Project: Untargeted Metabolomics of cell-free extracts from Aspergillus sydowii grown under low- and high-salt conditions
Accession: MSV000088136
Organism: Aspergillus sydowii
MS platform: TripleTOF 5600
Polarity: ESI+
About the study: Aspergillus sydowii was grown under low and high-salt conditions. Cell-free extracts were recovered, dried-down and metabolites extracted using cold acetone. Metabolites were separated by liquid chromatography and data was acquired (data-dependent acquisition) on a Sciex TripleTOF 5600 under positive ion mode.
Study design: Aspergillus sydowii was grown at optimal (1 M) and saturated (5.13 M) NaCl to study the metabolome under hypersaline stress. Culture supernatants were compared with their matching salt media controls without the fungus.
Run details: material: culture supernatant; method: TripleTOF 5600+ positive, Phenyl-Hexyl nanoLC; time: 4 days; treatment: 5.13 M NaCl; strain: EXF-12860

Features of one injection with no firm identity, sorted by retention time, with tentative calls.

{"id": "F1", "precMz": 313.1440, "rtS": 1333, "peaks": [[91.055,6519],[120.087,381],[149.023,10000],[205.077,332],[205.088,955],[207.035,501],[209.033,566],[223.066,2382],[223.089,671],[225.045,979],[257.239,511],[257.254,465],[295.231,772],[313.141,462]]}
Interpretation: Likely Benzyl butyl phthalate, CCCCOC(=O)c1ccccc1C(=O)OCc1ccccc1 or a close isomer (C19H20O4, [M+H]+). A better scan would help confirm this. Confidence 0.78.
Annotated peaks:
91.055 C7H7+
149.023 C8H5O3+
205.088 C12H13O3+
313.141 C19H21O4+ (precursor)
Chance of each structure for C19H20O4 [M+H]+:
Benzyl butyl phthalate, CCCCOC(=O)c1ccccc1C(=O)OCc1ccccc1 (0.78)
none of these (0.22)

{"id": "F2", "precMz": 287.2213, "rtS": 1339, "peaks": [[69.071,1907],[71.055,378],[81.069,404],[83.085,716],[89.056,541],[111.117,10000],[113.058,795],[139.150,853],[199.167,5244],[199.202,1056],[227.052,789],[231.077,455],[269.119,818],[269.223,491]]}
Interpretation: Tentatively 2,2,4-Trimethyl-1,3-pentadienol diisobutyrate, CC(C)C(=O)OCC(C)(C)C(OC(=O)C(C)C)C(C)C (C16H30O4, [M+H]+). Confidence 0.66.
Annotated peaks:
69.071 C5H9+
81.069 C6H9+
83.085 C6H11+
111.117 C8H15+
113.058 C6H9O2+
139.150 C10H19+
Chance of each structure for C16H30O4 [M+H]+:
2,2,4-Trimethyl-1,3-pentadienol diisobutyrate, CC(C)C(=O)OCC(C)(C)C(OC(=O)C(C)C)C(C)C (0.66)
2,4,4-trimethylpentane-1,3-diyl bis(2-methylpropanoate), CC(C)C(=O)OCC(C)C(OC(=O)C(C)C)C(C)(C)C (0.06)
(3-butanoyloxy-2,2,4-trimethylpentyl) butanoate, CCCC(=O)OCC(C)(C)C(OC(=O)CCC)C(C)C (0.04)
none of these (0.24)

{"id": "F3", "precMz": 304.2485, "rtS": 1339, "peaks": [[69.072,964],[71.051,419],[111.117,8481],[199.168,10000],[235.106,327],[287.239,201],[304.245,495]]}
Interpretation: Likely 2,2,4-Trimethyl-1,3-pentadienol diisobutyrate, CC(C)C(=O)OCC(C)(C)C(OC(=O)C(C)C)C(C)C (C16H30O4, [M+NH4]+). Confidence 0.87.
Annotated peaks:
71.051 C4H7O+ (piece *C(=O)C(C)C)
111.117 C8H15+
199.168 C12H23O2+
304.245 C16H34NO4+ (precursor)
Chance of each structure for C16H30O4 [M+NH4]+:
2,2,4-Trimethyl-1,3-pentadienol diisobutyrate, CC(C)C(=O)OCC(C)(C)C(OC(=O)C(C)C)C(C)C (0.87)
none of these (0.13)

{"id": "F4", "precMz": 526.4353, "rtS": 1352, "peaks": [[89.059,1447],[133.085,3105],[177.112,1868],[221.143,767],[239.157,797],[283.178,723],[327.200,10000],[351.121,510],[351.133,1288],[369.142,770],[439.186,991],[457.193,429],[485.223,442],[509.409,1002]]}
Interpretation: Ion C27H60NO8+, likely [M+NH4]+ of C27H56O8; structure open. Confidence 0.88.
Annotated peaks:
327.200 C14H31O8+
509.409 C27H57O8+

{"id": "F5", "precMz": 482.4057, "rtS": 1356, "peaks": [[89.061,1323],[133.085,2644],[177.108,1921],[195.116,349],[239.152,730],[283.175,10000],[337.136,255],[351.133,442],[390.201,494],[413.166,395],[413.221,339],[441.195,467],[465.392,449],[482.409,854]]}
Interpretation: Ion C25H56NO7+, likely [M+NH4]+ of C25H52O7; structure open. Likely class: Organooxygen compounds. Confidence 0.90.
Annotated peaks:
283.175 C12H27O7+
482.409 C25H56NO7+ (precursor)
Chance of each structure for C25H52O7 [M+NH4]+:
CCCCCCCCCCCCCOCCOCCOCCOCCOCCOCCO (0.22)
CCCCCCCCCCCC(C)OCCOCCOCCOCCOCCOCCO (in silico) (0.10)
none of these (0.68)

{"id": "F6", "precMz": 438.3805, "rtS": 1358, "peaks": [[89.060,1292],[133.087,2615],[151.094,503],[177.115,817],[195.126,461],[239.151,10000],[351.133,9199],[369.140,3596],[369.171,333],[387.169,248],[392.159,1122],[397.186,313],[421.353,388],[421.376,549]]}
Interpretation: Ion C23H52NO6+, likely [M+NH4]+ of C23H48O6; structure open.

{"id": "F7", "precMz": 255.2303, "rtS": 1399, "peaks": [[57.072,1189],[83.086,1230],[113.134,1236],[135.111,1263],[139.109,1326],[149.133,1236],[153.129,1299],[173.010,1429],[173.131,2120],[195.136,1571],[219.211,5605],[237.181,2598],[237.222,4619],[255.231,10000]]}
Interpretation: Tentative composition C16H31O2+. Confidence 0.86.
Annotated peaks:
57.072 C4H9+
83.086 C6H11+
113.134 C8H17+
153.129 C10H17O+
219.211 C16H27+
237.222 C16H29O+
255.231 C16H31O2+ (precursor)

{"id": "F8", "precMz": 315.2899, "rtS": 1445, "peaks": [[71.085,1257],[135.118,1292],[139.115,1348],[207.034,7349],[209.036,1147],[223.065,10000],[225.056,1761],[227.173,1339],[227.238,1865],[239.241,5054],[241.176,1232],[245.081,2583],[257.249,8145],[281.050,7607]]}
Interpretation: Ion C19H39O3+, likely [M+H]+ of C19H38O3; structure open. Some main peaks are unassigned, so the spectrum may be mixed.

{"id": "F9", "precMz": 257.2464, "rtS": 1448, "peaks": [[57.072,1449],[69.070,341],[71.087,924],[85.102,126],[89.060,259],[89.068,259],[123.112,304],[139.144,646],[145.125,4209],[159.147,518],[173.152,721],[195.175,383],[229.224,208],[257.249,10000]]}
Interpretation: Tentative composition C16H33O2+. A better scan would help confirm this.

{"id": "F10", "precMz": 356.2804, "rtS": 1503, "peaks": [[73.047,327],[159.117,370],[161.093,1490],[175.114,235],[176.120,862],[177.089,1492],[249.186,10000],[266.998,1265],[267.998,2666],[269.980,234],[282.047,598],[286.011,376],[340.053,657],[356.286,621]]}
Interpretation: Tentative composition C20H38NO4+. A better scan would help confirm this. Some main peaks are unassigned, so the spectrum may be mixed.

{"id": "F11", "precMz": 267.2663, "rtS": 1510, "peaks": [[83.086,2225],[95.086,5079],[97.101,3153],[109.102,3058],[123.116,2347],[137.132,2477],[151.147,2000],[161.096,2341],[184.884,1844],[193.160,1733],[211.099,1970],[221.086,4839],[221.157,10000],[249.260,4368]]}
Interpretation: Ion formula C18H35O+; adduct and structure open. A better scan would help confirm this.

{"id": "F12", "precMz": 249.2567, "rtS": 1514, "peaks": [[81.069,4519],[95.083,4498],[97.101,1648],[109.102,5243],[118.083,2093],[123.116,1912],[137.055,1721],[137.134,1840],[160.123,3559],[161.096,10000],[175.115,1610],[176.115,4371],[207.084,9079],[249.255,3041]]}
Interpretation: Tentative composition C18H33+. Another ion of the same compound would help confirm this.

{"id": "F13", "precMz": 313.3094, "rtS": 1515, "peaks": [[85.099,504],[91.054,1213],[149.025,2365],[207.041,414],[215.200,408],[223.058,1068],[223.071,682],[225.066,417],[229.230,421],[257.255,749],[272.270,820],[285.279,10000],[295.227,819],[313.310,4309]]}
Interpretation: A weak lead: FA 18:0 ethyl ester, C20H40O2, [M+H]+. Confidence 0.60.
Annotated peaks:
215.200 C13H27O2+
285.279 C18H37O2+
313.310 C20H41O2+ (precursor)

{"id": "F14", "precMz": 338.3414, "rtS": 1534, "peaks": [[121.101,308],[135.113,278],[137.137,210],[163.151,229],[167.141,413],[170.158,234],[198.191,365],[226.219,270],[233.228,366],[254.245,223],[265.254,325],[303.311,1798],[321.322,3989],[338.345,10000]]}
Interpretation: Tentative composition C22H44NO+.

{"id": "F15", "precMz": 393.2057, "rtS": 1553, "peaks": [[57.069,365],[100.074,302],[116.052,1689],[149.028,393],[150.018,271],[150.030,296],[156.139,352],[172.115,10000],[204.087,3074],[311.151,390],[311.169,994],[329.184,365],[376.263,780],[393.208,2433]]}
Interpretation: Tentative composition C18H37N2OS3+. A better scan would help confirm this. Confidence 0.71.
Annotated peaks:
116.052 C5H10NS+
172.115 C9H18NS+
204.087 C9H18NS2+
393.208 C18H37N2OS3+ (precursor)

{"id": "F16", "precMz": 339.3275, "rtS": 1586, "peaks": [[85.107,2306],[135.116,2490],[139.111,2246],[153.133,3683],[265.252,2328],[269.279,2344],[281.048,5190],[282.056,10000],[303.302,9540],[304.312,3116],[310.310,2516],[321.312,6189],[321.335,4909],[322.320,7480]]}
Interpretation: Tentative composition C22H43O2+.

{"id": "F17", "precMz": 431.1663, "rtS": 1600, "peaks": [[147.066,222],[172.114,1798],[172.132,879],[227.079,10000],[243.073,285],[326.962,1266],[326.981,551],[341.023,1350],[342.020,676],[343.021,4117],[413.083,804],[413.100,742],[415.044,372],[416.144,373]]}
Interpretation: Tentative composition C22H24N4NaO4+. Confidence 0.62.
Annotated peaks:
172.114 C12H14N+
172.132 C9H18NO2+

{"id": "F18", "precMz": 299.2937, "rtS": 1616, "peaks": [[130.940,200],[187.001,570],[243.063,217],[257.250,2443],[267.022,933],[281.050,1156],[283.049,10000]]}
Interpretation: Tentative composition C19H39O2+. A better scan would help confirm this. Some main peaks are unassigned, so the spectrum may be mixed.

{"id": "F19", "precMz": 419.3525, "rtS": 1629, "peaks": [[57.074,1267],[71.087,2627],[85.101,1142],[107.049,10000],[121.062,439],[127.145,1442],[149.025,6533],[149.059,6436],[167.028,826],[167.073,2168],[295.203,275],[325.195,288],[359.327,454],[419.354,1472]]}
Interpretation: Ion C27H47O3+, likely [M+H]+ of C27H46O3; structure open. Confidence 0.98.
Annotated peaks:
71.087 C5H11+
85.101 C6H13+
107.049 C7H7O+
149.059 C9H9O2+
419.354 C27H47O3+ (precursor)
Chance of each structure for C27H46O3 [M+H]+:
octadecyl 3-(4-hydroxyphenyl)propanoate, CCCCCCCCCCCCCCCCCCOC(=O)CCc1ccc(O)cc1 (0.29)
none of these (0.71)

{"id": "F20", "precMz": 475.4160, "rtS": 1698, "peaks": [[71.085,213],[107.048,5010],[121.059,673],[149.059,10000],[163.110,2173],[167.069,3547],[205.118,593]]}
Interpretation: Tentatively octadecyl 3-(3-tert-butyl-4-hydroxyphenyl)propanoate, CCCCCCCCCCCCCCCCCCOC(=O)CCc1ccc(O)c(C(C)(C)C)c1 or a related isomer (C31H54O3, [M+H]+). Confidence 0.52.
Annotated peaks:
107.048 C7H7O+
149.059 C9H9O2+
163.110 C11H15O+
167.069 C9H11O3+
Chance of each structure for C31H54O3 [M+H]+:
octadecyl 3-(3-tert-butyl-4-hydroxyphenyl)propanoate, CCCCCCCCCCCCCCCCCCOC(=O)CCc1ccc(O)c(C(C)(C)C)c1 (0.43)
tetradecyl 3-(3,5-ditert-butyl-4-hydroxyphenyl)propanoate, CCCCCCCCCCCCCCOC(=O)CCc1cc(C(C)(C)C)c(O)c(C(C)(C)C)c1 (0.04)
none of these (0.53)

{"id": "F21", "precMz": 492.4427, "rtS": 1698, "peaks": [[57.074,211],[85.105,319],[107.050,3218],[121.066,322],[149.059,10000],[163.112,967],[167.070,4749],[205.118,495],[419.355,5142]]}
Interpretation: Tentatively octadecyl 3-(3-tert-butyl-4-hydroxyphenyl)propanoate, CCCCCCCCCCCCCCCCCCOC(=O)CCc1ccc(O)c(C(C)(C)C)c1 or a related isomer (C31H54O3, [M+NH4]+). Confidence 0.70.
Annotated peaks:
107.050 C7H7O+
149.059 C9H9O2+
163.112 C11H15O+
167.070 C9H11O3+
419.355 C27H47O3+
Chance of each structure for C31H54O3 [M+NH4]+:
octadecyl 3-(3-tert-butyl-4-hydroxyphenyl)propanoate, CCCCCCCCCCCCCCCCCCOC(=O)CCc1ccc(O)c(C(C)(C)C)c1 (0.70)
tetradecyl 3-(3,5-ditert-butyl-4-hydroxyphenyl)propanoate, CCCCCCCCCCCCCCOC(=O)CCc1cc(C(C)(C)C)c(O)c(C(C)(C)C)c1 (0.04)
none of these (0.26)

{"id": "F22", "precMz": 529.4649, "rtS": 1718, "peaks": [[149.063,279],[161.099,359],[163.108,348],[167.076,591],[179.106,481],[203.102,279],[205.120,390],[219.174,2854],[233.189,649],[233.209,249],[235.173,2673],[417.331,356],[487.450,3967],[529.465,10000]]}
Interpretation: Tentative composition C35H61O3+. Confidence 0.66.
Annotated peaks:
179.106 C11H15O2+
219.174 C15H23O+
233.189 C16H25O+
233.209 C13H29O3+
487.450 C33H59O2+
529.465 C35H61O3+ (precursor)
Chance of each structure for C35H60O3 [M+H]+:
CCCCCCCCCCCCCCCCCCOC(=O)C=Cc1cc(C(C)(C)C)c(O)c(C(C)(C)C)c1 (0.12)
none of these (0.88)

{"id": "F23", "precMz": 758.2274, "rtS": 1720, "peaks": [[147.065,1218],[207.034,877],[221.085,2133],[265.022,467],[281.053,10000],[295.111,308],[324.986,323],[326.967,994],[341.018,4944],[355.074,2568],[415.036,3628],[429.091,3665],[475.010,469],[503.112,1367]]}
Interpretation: Likely siloxane background ion. Confidence 0.95.

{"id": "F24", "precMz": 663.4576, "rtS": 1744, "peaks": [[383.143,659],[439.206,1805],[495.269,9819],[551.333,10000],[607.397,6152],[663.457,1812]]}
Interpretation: Likely Tris(2,4-di-tert-butylphenyl)phosphate, CC(C)(C)c1ccc(OP(=O)(Oc2ccc(C(C)(C)C)cc2C(C)(C)C)Oc2ccc(C(C)(C)C)cc2C(C)(C)C)c(C(C)(C)C)c1 (C42H63O4P, [M+H]+). Confidence 0.80.
Annotated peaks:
383.143 C22H24O4P+
439.206 C26H32O4P+
495.269 C30H40O4P+
551.333 C34H48O4P+
607.397 C38H56O4P+
663.457 C42H64O4P+ (precursor)
Chance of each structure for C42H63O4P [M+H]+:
Tris(2,4-di-tert-butylphenyl)phosphate, CC(C)(C)c1ccc(OP(=O)(Oc2ccc(C(C)(C)C)cc2C(C)(C)C)Oc2ccc(C(C)(C)C)cc2C(C)(C)C)c(C(C)(C)C)c1 (0.80)
tris(3,5-ditert-butylphenyl) phosphate, CC(C)(C)c1cc(OP(=O)(Oc2cc(C(C)(C)C)cc(C(C)(C)C)c2)Oc2cc(C(C)(C)C)cc(C(C)(C)C)c2)cc(C(C)(C)C)c1 (0.04)
none of these (0.16)

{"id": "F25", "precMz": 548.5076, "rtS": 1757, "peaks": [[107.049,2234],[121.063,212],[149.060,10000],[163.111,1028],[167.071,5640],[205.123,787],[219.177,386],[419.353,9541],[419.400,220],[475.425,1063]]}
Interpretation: Likely Irganox 1076, CCCCCCCCCCCCCCCCCCOC(=O)CCc1cc(C(C)(C)C)c(O)c(C(C)(C)C)c1 or a close isomer (C35H62O3, [M+NH4]+). Confidence 0.72.
Annotated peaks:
107.049 C7H7O+
149.060 C9H9O2+
163.111 C11H15O+
167.071 C9H11O3+
205.123 C13H17O2+
419.353 C27H47O3+
Chance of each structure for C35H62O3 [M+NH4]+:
Irganox 1076, CCCCCCCCCCCCCCCCCCOC(=O)CCc1cc(C(C)(C)C)c(O)c(C(C)(C)C)c1 (0.72)
octadecyl 3-(2,3-ditert-butyl-4-hydroxyphenyl)propanoate, CCCCCCCCCCCCCCCCCCOC(=O)CCc1ccc(O)c(C(C)(C)C)c1C(C)(C)C (0.05)
none of these (0.23)

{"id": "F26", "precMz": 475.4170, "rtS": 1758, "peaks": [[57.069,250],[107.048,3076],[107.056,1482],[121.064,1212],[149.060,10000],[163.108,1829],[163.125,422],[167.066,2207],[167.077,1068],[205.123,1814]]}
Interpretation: Tentatively octadecyl 3-(3-tert-butyl-4-hydroxyphenyl)propanoate, CCCCCCCCCCCCCCCCCCOC(=O)CCc1ccc(O)c(C(C)(C)C)c1 or a related isomer (C31H54O3, [M+H]+). Confidence 0.52.
Annotated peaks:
107.048 C7H7O+
121.064 C8H9O+
149.060 C9H9O2+
205.123 C13H17O2+
Chance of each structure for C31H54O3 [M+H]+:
octadecyl 3-(3-tert-butyl-4-hydroxyphenyl)propanoate, CCCCCCCCCCCCCCCCCCOC(=O)CCc1ccc(O)c(C(C)(C)C)c1 (0.40)
tetradecyl 3-(3,5-ditert-butyl-4-hydroxyphenyl)propanoate, CCCCCCCCCCCCCCOC(=O)CCc1cc(C(C)(C)C)c(O)c(C(C)(C)C)c1 (0.04)
none of these (0.56)
